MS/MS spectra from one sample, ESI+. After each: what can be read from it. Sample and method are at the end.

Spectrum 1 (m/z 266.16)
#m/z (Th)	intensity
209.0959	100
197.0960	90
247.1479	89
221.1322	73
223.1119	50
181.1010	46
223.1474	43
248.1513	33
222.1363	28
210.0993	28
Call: No confident formula. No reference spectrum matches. Retention 215 s.

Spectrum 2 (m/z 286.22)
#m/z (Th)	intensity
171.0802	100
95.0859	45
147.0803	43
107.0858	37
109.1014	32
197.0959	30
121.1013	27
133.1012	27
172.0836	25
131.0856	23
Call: Fragments with one fitting formula: 109.1014 C8H13+, 95.0859 C7H11+. No confident formula. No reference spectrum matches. Retention 215 s.

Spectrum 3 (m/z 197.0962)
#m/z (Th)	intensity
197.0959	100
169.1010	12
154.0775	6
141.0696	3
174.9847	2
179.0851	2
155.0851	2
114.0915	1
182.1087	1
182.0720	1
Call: Fragments with one fitting formula: 169.1010 C13H13+, 141.0696 C11H9+. No confident formula. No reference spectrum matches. Retention 216 s.

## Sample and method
Organism: Euphorbiaceae
Acquired on: Q-Exactive Plus
Study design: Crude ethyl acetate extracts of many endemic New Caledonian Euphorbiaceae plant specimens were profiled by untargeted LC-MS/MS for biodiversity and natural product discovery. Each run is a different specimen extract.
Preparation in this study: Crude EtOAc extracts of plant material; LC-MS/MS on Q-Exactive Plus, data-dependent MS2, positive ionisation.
Method: Q-Exactive Plus, ddMS2, positive mode
Setting: New Caledonia
Material: plant crude extract
Extract: ethyl acetate
Project: New Caledonian Euphorbiaceae part2
Accession: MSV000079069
